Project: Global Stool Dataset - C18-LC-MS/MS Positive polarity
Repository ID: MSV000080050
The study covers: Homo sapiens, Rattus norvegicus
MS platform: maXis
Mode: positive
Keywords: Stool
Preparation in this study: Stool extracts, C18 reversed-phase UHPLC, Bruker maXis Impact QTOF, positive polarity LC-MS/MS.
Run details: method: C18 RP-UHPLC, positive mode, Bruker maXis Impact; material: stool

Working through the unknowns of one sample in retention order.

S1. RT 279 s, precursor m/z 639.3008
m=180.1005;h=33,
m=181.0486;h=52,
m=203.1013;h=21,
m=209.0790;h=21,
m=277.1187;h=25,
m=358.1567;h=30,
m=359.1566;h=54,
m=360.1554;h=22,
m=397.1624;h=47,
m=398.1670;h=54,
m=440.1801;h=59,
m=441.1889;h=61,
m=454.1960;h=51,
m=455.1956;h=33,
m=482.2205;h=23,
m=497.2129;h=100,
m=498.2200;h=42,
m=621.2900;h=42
Best ion formula, uncertain: C33H43N4O9+.
Assigned peaks: 180.1005: C10H14NO2+; 181.0486: C9H9O4+; 203.1013: C8H15N2O4+; 277.1187: C14H17N2O4+; 358.1567: C24H22O3+•; 360.1554: C18H22N3O5+; 397.1624: C23H25O6+; 440.1801: C23H26N3O6+; 441.1889: C25H29O7+; 454.1960: C24H28N3O6+; 455.1956: C25H29NO7+•; 482.2205: C30H30N2O4+•; 497.2129: C28H33O8+; 498.2200: C26H32N3O7+; 621.2900: C33H41N4O8+ (H2O lost)

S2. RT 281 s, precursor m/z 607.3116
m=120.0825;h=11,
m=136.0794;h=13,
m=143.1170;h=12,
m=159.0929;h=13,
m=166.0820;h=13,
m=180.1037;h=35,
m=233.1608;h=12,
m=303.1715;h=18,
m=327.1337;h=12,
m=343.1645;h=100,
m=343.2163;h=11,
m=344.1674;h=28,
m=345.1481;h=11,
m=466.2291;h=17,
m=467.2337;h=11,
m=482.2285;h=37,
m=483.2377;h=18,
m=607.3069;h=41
Best ion formula, uncertain: C33H43N4O7+. This scan alone may not settle the call.
Assigned peaks: 143.1170: C7H15N2O+; 166.0820: C4H12N3O4+; 233.1608: C9H21N4O3+; 327.1337: C18H19N2O4+; 343.1645: C19H23N2O4+; 345.1481: C23H21O3+; 466.2291: C26H32N3O5+; 467.2337: C30H31N2O3+; 483.2377: C28H35O7+; 607.3069: C33H43N4O7+ precursor

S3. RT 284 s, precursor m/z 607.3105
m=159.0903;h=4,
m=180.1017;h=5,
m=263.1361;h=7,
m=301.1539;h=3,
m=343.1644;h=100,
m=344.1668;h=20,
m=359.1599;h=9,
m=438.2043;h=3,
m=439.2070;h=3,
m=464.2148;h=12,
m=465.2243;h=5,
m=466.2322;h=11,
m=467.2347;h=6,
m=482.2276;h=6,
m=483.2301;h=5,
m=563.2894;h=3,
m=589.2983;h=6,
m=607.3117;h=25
Ion C33H43N4O7+, likely [M+H]+ of C33H42N4O7; structure open. Class: Tetrapyrroles and derivatives.
Assigned peaks: 159.0903: C10H11N2+; 180.1017: C10H14NO2+; 343.1644: C19H23N2O4+; 359.1599: C19H23N2O5+; 464.2148: C26H30N3O5+; 465.2243: C28H33O6+; 466.2322: C26H32N3O5+; 467.2347: C30H31N2O3+; 589.2983: C33H41N4O6+ (H2O lost); 607.3117: C33H43N4O7+ precursor

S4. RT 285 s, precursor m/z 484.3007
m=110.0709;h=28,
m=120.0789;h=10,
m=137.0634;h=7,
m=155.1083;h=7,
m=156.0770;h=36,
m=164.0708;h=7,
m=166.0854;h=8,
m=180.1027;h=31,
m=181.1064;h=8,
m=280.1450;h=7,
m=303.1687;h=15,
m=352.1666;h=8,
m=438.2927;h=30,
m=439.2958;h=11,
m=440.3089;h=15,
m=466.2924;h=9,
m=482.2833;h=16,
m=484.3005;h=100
Precursor loses CO2 to 440.3089, CH2O2 to 438.2927.

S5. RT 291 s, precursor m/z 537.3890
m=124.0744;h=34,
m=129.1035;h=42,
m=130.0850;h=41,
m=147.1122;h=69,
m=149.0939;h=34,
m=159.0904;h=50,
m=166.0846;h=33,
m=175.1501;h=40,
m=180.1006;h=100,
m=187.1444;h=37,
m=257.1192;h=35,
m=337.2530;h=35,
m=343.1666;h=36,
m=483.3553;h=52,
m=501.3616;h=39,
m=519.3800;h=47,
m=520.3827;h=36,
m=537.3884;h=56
Best ion formula, uncertain: C30H53N2O6+.
Assigned peaks: 124.0744: C7H10NO+; 130.0850: C6H12NO2+; 147.1122: C6H15N2O2+; 159.0904: C10H11N2+; 166.0846: C9H12NO2+; 180.1006: C10H14NO2+; 187.1444: C9H19N2O2+; 257.1192: C19H15N+•; 483.3553: C30H47N2O3+ (3 H2O lost); 519.3800: C30H51N2O5+ (H2O lost); 520.3827: C30H52N2O5+•; 537.3884: C30H53N2O6+ precursor
Possible structures for C30H52N2O6 [M+H]+ (probability): CC(CCC(=O)NCCCCC(N)C(=O)O)C1CCC2C3C(O)C(O)C4CC(O)CCC4(C)C3CCC12C (in silico), p=0.09; Lys-CA, CC(CCC(=O)NC(CCCCN)C(=O)O)C1CCC2C3C(O)CC4CC(O)CCC4(C)C3CC(O)C12C, p=0.06; not listed, p=0.85

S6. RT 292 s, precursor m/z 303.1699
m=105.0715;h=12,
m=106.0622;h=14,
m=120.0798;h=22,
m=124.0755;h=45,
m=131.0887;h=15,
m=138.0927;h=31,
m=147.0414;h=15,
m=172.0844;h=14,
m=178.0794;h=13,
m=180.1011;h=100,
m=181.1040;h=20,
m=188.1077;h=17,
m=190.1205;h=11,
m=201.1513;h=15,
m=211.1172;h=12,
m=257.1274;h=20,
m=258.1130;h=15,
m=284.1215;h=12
Ion C17H23N2O3+, likely [M+H]+ of C17H22N2O3; structure open.
Assigned peaks: 120.0798: C8H10N+; 124.0755: C7H10NO+; 180.1011: C10H14NO2+; 188.1077: C12H14NO+; 201.1513: C14H19N+•; 257.1274: C15H17N2O2+ (C2H6O lost); 258.1130: C15H16NO3+ (C2H7N lost)

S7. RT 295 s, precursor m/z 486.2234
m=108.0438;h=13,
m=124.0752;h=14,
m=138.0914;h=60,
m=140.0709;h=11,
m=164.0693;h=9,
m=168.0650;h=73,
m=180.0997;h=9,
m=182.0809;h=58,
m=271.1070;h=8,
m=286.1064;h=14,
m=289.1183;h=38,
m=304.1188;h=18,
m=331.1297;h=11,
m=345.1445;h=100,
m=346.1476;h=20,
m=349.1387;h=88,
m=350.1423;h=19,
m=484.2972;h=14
Small ions: 140.0709 C7H10NO2+, 138.0914 C8H12NO+. Formula candidates: C23H37NO8P+, score 0.26.

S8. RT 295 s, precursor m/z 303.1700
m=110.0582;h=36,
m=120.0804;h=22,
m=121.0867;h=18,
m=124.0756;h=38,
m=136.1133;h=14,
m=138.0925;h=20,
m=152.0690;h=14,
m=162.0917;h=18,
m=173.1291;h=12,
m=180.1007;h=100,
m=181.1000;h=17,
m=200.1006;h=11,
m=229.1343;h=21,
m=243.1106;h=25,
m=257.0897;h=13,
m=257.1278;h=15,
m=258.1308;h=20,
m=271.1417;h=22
Best ion formula, uncertain: C17H23N2O3+.
Assigned peaks: 120.0804: C8H10N+; 121.0867: C5H13O3+; 124.0756: C7H10NO+; 152.0690: C8H10NO2+; 162.0917: C10H12NO+; 173.1291: C8H17N2O2+; 180.1007: C10H14NO2+; 181.1000: C14H13+; 229.1343: C14H17N2O+ (C3H6O2 lost); 243.1106: C14H15N2O2+ (C3H8O lost); 257.1278: C15H17N2O2+ (C2H6O lost); 271.1417: C16H19N2O2+ (CH4O lost)

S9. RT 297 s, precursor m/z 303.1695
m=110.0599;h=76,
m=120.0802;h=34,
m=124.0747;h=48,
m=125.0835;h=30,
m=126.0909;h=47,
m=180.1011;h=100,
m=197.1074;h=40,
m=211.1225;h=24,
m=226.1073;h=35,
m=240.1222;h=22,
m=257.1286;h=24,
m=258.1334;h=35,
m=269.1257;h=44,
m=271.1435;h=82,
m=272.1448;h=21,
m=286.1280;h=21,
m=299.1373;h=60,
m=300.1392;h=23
Best ion formula, uncertain: C17H23N2O3+.
Assigned peaks: 110.0599: C6H8NO+; 120.0802: C8H10N+; 124.0747: C7H10NO+; 126.0909: C7H12NO+; 180.1011: C10H14NO2+; 197.1074: C13H13N2+; 211.1225: C14H15N2+ (C3H8O3 lost); 257.1286: C15H17N2O2+ (C2H6O lost); 269.1257: C16H17N2O2+ (CH6O lost); 271.1435: C16H19N2O2+ (CH4O lost)

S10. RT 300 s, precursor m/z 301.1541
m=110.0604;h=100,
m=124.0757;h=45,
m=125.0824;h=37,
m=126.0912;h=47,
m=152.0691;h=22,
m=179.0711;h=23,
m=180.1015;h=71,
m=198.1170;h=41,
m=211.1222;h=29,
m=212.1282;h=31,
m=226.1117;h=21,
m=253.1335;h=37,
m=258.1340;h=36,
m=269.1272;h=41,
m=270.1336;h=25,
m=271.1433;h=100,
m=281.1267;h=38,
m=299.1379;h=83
Best ion formula, uncertain: C17H21N2O3+.
Assigned peaks: 110.0604: C6H8NO+; 124.0757: C7H10NO+; 126.0912: C7H12NO+; 152.0691: C8H10NO2+; 180.1015: C10H14NO2+; 211.1222: C14H15N2+ (C3H6O3 lost); 212.1282: C11H18NO3+ (C6H3N lost); 253.1335: C16H17N2O+ (CH4O2 lost); 258.1340: C15H18N2O2+•; 269.1272: C16H17N2O2+ (CH4O lost); 270.1336: C16H18N2O2+•; 271.1433: C16H19N2O2+ (CH2O lost)

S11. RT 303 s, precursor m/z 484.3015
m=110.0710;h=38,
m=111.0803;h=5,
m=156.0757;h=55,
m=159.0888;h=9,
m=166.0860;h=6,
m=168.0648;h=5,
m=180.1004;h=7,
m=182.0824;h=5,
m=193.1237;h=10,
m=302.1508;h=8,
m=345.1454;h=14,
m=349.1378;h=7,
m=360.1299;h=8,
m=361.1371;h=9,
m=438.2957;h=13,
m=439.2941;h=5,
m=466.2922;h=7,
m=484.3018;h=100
Precursor loses H2O to 466.2922, CH2O2 to 438.2957. Small ions: 156.0757 C6H10N3O2+. Formula candidates: C24H42N3O7+, score 0.45.

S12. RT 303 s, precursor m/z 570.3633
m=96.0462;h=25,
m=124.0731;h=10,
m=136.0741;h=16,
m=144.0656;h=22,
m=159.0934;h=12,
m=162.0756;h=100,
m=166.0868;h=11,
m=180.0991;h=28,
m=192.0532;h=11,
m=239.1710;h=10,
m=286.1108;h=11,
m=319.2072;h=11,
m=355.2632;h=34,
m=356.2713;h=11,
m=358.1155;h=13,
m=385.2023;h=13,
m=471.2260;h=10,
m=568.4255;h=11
Small ions: 166.0868 C9H12NO2+, 144.0656 C6H10NO3+.

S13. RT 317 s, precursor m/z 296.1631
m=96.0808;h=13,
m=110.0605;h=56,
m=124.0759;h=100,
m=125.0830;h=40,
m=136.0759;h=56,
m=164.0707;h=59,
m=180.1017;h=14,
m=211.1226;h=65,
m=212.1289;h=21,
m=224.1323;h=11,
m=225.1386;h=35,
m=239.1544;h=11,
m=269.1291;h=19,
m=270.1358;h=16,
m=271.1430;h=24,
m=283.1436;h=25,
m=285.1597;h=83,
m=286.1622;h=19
Small ions: 136.0759 C8H10NO+, 124.0759 C7H10NO+, 110.0605 C6H8NO+, 96.0808 C6H10N+. Commonly read as 136.0759 (tyrosine immonium), though other structures fit.

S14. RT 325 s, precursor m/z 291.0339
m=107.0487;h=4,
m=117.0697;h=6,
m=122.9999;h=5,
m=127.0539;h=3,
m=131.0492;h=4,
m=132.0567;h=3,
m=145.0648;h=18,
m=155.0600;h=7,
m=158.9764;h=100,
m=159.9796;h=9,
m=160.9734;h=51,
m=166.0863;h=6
Best ion formula, uncertain: C16H13Cl2O+.
Assigned peaks: 117.0697: C9H9+; 122.9999: C7H4Cl+; 145.0648: C10H9O+; 158.9764: C7H5Cl2+

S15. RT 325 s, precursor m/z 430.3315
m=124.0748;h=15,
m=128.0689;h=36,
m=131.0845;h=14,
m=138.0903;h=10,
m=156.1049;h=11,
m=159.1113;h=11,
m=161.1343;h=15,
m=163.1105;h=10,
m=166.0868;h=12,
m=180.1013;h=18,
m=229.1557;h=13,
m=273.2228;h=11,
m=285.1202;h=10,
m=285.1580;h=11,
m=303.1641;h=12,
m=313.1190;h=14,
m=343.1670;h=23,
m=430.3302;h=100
Best ion formula, uncertain: C27H44NO3+.

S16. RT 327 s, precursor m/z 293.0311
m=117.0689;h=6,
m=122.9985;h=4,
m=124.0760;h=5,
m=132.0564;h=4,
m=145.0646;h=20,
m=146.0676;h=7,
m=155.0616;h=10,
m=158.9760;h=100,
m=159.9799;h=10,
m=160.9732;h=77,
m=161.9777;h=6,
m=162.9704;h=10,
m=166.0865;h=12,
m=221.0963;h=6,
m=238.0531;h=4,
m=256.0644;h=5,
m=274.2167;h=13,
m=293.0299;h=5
Reads as calcium adduct ion (CaC10H14O6Na+).

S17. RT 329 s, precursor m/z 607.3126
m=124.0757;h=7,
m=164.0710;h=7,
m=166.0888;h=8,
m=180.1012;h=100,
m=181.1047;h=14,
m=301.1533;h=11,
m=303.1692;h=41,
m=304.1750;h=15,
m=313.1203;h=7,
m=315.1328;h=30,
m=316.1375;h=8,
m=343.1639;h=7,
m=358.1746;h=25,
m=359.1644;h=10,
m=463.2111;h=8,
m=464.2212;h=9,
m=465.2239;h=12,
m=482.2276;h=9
Best ion formula, uncertain: C33H43N4O7+.
Assigned peaks: 124.0757: C7H10NO+; 164.0710: C9H10NO2+; 180.1012: C10H14NO2+; 301.1533: C17H21N2O3+; 303.1692: C17H23N2O3+; 313.1203: C22H17O2+; 315.1328: C17H19N2O4+; 343.1639: C19H23N2O4+; 358.1746: C19H24N3O4+; 359.1644: C24H23O3+; 463.2111: C28H31O6+; 464.2212: C31H30NO3+; 465.2239: C28H33O6+

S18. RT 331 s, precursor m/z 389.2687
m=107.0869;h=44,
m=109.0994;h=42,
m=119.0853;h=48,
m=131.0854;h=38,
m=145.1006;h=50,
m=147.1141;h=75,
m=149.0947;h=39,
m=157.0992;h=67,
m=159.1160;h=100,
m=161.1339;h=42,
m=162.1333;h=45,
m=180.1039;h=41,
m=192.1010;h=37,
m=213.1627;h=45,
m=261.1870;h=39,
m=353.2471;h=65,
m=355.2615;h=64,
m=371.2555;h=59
Composition C24H37O4+; not identified further.

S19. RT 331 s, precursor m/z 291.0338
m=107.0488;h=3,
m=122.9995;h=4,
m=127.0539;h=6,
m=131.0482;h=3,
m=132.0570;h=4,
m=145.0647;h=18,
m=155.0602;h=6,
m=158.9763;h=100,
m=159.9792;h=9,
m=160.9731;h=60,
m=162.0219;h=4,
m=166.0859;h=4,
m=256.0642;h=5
Best ion formula, uncertain: C16H13Cl2O+.
Assigned peaks: 122.9995: C7H4Cl+; 127.0539: C10H7+; 145.0647: C10H9O+; 158.9763: C7H5Cl2+

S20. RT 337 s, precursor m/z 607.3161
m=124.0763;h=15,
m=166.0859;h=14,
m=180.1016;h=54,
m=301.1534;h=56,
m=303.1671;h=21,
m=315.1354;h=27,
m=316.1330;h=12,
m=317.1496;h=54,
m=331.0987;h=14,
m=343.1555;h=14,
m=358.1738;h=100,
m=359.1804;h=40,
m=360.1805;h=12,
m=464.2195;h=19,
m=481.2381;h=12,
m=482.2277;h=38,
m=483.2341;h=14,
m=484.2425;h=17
Best ion formula, uncertain: C33H43N4O7+. This scan alone may not settle the call.
Assigned peaks: 124.0763: C7H10NO+; 166.0859: C9H12NO2+; 180.1016: C10H14NO2+; 301.1534: C17H21N2O3+; 316.1330: C21H18NO2+; 317.1496: C17H21N2O4+; 343.1555: C21H19N4O+; 358.1738: C19H24N3O4+; 359.1804: C16H27N2O7+; 483.2341: C28H35O7+; 484.2425: C26H34N3O6+
Possible structures for C33H42N4O7 [M+H]+ (probability): CCC1=C(C)C(Cc2[nH]c(Cc3[nH]c(C=C4NC(=O)C(C)C4CC)c(C)c3CCC(=O)O)c(CCC(=O)O)c2CO)=NC1=O, p=0.05; CCC1=C(C)C(Cc2[nH]c(CC34NC(C=C5NC(=O)C(C)C5CC)=C(C)C3(CCC(=O)O)O4)c(CCC(=O)O)c2C)=NC1=O, p=0.03; CCC1=C(C)C(Cc2[nH]c(Cc3[nH]c(CC4NC(=O)C(C5CO5)=C4C)c(C)c3CCC(=O)O)c(CCC(=O)O)c2C)NC1=O (in silico), p=0.03; not listed, p=0.89

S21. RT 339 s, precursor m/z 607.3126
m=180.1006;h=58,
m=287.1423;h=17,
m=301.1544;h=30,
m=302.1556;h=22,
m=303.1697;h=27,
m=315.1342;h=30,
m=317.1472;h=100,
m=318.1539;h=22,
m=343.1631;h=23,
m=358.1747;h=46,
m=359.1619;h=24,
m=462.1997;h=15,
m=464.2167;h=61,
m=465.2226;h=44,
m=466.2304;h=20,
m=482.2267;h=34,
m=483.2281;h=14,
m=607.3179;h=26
Best ion formula, uncertain: C33H43N4O7+. Class: Tetrapyrroles and derivatives.
Assigned peaks: 180.1006: C10H14NO2+; 287.1423: C21H19O+; 301.1544: C17H21N2O3+; 302.1556: C12H22N4O5+•; 303.1697: C17H23N2O3+; 315.1342: C17H19N2O4+; 317.1472: C17H21N2O4+; 318.1539: C14H24NO7+; 343.1631: C19H23N2O4+; 358.1747: C19H24N3O4+; 359.1619: C24H23O3+; 462.1997: C26H28N3O5+; 464.2167: C26H30N3O5+; 465.2226: C28H33O6+; 466.2304: C26H32N3O5+; 482.2267: C26H32N3O6+; 607.3179: C33H43N4O7+ precursor
Possible structures for C33H42N4O7 [M+H]+ (probability): CCC1=C(C)C(Cc2[nH]c(Cc3[nH]c(C=C4NC(=O)C(C)C4CC)c(C)c3CCC(=O)O)c(CCC(=O)O)c2CO)=NC1=O, p=0.07; CCC1=C(C)C(Cc2[nH]c(CC34NC(C=C5NC(=O)C(C)C5CC)=C(C)C3(CCC(=O)O)O4)c(CCC(=O)O)c2C)=NC1=O, p=0.05; CCC1=C(C)C(Cc2[nH]c(Cc3[nH]c(CC4NC(=O)C(C5CO5)=C4C)c(C)c3CCC(=O)O)c(CCC(=O)O)c2C)NC1=O (in silico), p=0.04; C=CC1=C(C)C(Cc2[nH]c(Cc3[nH]c(C=C4NC(=O)C(C)C4CC)c(C)c3CC(O)C(=O)O)c(CCC(=O)O)c2C)NC1=O, p=0.03; not listed, p=0.81

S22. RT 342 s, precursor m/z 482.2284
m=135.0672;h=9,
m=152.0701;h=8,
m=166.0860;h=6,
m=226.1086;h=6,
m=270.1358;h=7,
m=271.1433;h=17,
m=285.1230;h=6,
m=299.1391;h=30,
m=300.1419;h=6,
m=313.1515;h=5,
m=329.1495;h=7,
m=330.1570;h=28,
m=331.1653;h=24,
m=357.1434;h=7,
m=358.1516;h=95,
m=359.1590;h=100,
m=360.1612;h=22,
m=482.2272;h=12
Ion C26H32N3O6+, likely [M+H]+ of C26H31N3O6; structure open. Class: Tetrapyrroles and derivatives.
Assigned peaks: 152.0701: C8H10NO2+; 166.0860: C9H12NO2+; 271.1433: C16H19N2O2+; 285.1230: C16H17N2O3+; 299.1391: C17H19N2O3+; 329.1495: C18H21N2O4+; 331.1653: C18H23N2O4+; 357.1434: C19H21N2O5+; 358.1516: C19H22N2O5+•; 359.1590: C19H23N2O5+; 482.2272: C26H32N3O6+ precursor

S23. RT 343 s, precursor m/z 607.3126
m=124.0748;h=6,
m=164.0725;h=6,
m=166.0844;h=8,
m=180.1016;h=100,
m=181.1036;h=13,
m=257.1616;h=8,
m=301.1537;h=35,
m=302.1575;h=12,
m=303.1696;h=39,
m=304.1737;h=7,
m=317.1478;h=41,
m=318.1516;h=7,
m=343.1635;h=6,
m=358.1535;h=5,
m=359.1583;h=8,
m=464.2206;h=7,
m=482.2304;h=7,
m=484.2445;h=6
Ion C33H43N4O7+, likely [M+H]+ of C33H42N4O7; structure open. Class: Tetrapyrroles and derivatives.
Assigned peaks: 124.0748: C7H10NO+; 180.1016: C10H14NO2+; 301.1537: C17H21N2O3+; 303.1696: C17H23N2O3+; 317.1478: C17H21N2O4+; 343.1635: C19H23N2O4+; 358.1535: C22H20N3O2+; 359.1583: C19H23N2O5+; 464.2206: C31H30NO3+

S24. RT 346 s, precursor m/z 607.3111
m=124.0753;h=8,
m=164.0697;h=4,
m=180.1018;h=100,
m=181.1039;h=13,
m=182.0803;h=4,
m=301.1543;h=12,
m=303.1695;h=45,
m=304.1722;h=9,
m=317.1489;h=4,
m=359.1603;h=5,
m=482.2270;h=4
Ion C33H43N4O7+, likely [M+H]+ of C33H42N4O7; structure open.
Assigned peaks: 124.0753: C7H10NO+; 164.0697: C9H10NO2+; 180.1018: C10H14NO2+; 182.0803: C9H12NO3+; 301.1543: C17H21N2O3+; 303.1695: C17H23N2O3+; 317.1489: C17H21N2O4+; 359.1603: C19H23N2O5+; 482.2270: C26H32N3O6+

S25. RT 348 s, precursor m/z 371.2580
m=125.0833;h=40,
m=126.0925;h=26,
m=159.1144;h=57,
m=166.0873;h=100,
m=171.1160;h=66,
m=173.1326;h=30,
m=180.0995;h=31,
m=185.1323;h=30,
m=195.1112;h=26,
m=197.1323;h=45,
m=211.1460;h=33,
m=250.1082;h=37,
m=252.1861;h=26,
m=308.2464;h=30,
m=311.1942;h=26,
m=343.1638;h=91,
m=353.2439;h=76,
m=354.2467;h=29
Composition C24H35O3+; not identified further. May be an in-source fragment. Some main peaks are unassigned, so the spectrum may be mixed.
